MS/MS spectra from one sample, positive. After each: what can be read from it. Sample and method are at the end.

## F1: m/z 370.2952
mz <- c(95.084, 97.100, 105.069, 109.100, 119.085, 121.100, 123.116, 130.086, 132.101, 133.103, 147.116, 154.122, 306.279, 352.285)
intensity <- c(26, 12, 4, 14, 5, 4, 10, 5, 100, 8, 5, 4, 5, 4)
assignment <- c("C7H11+", "C7H13+", NA, "C8H13+", "C9H11+", "C9H13+", "C9H15+", "C6H12NO2+", "C6H14NO2+", NA, "C11H15+", "C9H16NO+", "C20H36NO+ (CH2O2 + H2O lost)", NA)
What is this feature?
Ion formula probably C21H40NO4+. Class: Carboxylic acids and derivatives. It comes off at 10.9 min.

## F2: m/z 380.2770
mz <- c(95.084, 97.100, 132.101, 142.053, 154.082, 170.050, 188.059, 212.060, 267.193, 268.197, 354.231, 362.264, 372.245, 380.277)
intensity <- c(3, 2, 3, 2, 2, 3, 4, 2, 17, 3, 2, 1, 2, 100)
assignment <- c(NA, "C7H13+", "C6H14NO2+", NA, "C6H13NNaO2+", NA, NA, NA, NA, NA, NA, "C20H37NNaO3+ (H2O lost)", NA, "precursor")
What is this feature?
C20H39NNaO4+; most likely C20H39NO4 as [M+Na]+. No structure assigned. Another ion of the same compound would help confirm this. It comes off at 10.9 min.

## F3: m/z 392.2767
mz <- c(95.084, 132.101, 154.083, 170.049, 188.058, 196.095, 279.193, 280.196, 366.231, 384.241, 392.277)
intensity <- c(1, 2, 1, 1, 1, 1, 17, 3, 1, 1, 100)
assignment <- c(NA, "C6H14NO2+", "C6H13NNaO2+", NA, NA, NA, NA, NA, NA, NA, "precursor")
Best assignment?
Ion formula probably C21H39NNaO4+. Another ion of the same compound would help confirm this. It comes off at 11.0 min.

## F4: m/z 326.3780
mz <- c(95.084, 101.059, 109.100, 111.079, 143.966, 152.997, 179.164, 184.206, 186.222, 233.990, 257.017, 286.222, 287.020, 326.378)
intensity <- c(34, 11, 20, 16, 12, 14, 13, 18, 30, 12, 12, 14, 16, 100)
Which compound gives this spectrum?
Ion formula probably C22H48N+. A better scan would help confirm this. Much of the strong signal is not assigned to this ion. It comes off at 11.1 min.

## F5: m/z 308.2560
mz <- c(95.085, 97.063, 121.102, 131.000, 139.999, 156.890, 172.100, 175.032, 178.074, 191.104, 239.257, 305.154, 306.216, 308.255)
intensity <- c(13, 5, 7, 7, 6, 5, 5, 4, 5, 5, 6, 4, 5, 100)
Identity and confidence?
Ion formula C17H35NNaO2+; adduct and structure open. Another ion of the same compound would help confirm this. It comes off at 11.2 min.

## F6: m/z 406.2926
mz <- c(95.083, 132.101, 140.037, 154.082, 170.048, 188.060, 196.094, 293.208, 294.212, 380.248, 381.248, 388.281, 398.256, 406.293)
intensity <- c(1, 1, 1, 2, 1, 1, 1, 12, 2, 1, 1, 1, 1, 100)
assignment <- c(NA, "C6H14NO2+", NA, "C6H13NNaO2+", NA, NA, NA, NA, NA, NA, NA, "C22H39NNaO3+ (H2O lost)", NA, "precursor")
Annotation?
C22H41NNaO4+; most likely C22H41NO4 as [M+Na]+. No structure assigned. Class: Carboxylic acids and derivatives. Another ion of the same compound would help confirm this. It comes off at 11.3 min.

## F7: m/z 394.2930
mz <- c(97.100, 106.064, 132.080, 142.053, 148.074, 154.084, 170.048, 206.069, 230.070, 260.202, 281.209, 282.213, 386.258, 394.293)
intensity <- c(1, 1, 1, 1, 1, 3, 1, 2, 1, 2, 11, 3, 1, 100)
assignment <- c("C7H13+", NA, "C9H10N+", NA, NA, NA, NA, NA, NA, NA, NA, NA, NA, "precursor")
What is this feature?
C21H41NNaO4+; most likely C21H41NO4 as [M+Na]+. No structure assigned. Class: Carboxylic acids and derivatives. It comes off at 11.4 min.
Structure candidates for C21H41NO4 [M+Na]+, most likely first: CCCCCCCCCCCCC(O)CC(=O)NC(CC(C)C)C(=O)O (in silico): 0.16; CCCCCCCCCCCCC(O)CC(=O)NC(C(=O)O)C(C)CC (in silico): 0.03; other: 0.81

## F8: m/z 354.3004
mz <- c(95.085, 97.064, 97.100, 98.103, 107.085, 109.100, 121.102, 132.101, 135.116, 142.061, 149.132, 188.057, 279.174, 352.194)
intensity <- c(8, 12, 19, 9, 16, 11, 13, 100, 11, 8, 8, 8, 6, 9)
assignment <- c("C7H11+", "C6H9O+", "C7H13+", NA, "C8H11+", "C8H13+", "C9H13+", "C6H14NO2+", "C10H15+", NA, "C11H17+", NA, NA, NA)
Best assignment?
Ion formula probably C21H40NO3+. It comes off at 11.4 min.

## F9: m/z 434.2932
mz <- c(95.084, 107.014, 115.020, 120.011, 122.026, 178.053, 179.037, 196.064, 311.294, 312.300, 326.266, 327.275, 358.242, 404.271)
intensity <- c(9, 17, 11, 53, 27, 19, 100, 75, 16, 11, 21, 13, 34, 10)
assignment <- c("C7H11+", "C3H7O2S+", "C5H7OS+", "C3H6NO2S+", "C3H8NO2S+", "C6H12NO3S+", "C6H11O4S+", "C6H14NO4S+", "C20H39O2+ (C2H5NO3S lost)", NA, "C19H36NO3+ (C3H8O2S lost)", NA, "C19H36NO3S+ (C3H8O2 lost)", NA)
Annotation?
Tentatively CCCCCCCCCCCCCCCC(=O)NC(CSCC(O)CO)C(=O)O or a related isomer (C22H43NO5S, [M+H]+). Class: Carboxylic acids and derivatives. It comes off at 11.4 min.
Structure candidates for C22H43NO5S [M+H]+, most likely first: CCCCCCCCCCCCCCCC(=O)NC(CSCC(O)CO)C(=O)O: 0.60; CCCCCCCCCCCCCCCC(=O)NC(CSC(CO)CO)C(=O)O: 0.04; other: 0.36

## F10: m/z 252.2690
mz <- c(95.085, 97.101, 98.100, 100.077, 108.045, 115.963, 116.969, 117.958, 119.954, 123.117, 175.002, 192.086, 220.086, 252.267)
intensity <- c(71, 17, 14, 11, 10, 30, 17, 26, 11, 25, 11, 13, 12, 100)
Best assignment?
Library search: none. Formula: undetermined. Low-mass fragments fit 123.117 C9H15+, 97.101 C7H13+. It comes off at 11.5 min.

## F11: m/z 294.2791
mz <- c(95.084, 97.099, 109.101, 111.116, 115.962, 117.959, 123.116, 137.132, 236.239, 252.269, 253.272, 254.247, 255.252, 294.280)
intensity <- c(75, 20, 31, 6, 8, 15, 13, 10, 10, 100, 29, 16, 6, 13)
assignment <- c("C7H11+ (C12H25NO lost)", "C7H13+ (C12H23NO lost)", "C8H13+ (C11H23NO lost)", "C8H15+ (C11H21NO lost)", NA, NA, "C9H15+ (C10H21NO lost)", "C10H17+ (C9H19NO lost)", "C16H30N+ (C3H6O lost)", "C17H34N+ (C2H2O lost)", NA, "C16H32NO+ (C3H4 lost)", NA, "precursor")
Which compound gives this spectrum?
Ion formula probably C19H36NO+. Another ion of the same compound would help confirm this. It comes off at 11.5 min.

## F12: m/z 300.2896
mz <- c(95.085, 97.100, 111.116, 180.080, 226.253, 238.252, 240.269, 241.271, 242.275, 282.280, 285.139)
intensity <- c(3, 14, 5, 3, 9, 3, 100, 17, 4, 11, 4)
assignment <- c(NA, "C7H13+", "C8H15+ (C10H23NO2 lost)", NA, "C15H32N+ (C3H6O2 lost)", NA, "C16H34N+ (C2H4O2 lost)", NA, NA, "C18H36NO+ (H2O lost)", NA)
Annotation?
Ion formula probably C18H38NO2+. A better scan would help confirm this. It comes off at 11.6 min.

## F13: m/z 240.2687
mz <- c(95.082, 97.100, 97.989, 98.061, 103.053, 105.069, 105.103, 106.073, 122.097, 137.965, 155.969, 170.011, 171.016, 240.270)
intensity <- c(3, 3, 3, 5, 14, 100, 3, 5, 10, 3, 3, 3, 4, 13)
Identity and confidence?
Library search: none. Ranked ion formulas (unconfirmed): C16H34N+, score 0.47. It comes off at 11.7 min.

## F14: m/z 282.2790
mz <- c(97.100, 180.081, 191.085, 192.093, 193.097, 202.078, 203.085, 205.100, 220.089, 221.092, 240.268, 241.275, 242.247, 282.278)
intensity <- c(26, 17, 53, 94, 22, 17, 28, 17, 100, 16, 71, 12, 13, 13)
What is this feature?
Ion formula probably C18H36NO+. A better scan would help confirm this. Much of the strong signal is not assigned to this ion. It comes off at 11.7 min.

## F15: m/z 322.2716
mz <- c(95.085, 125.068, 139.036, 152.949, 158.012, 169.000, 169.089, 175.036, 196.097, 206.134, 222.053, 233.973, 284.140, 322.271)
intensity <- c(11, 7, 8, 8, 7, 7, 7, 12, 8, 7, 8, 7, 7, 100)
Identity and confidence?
Ion formula C18H37NNaO2+; adduct and structure open. Another ion of the same compound would help confirm this. It comes off at 11.7 min.

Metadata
Organism: Photorhabdus or Xenorhabdus
Acquired on: impact
Preparation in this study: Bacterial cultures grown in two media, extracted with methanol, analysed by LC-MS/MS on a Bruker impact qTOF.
Material: bacterial culture extract
Extract: methanol
Method: Bruker impact qTOF LC-MS/MS
Title: PhotoXeno Thai screen
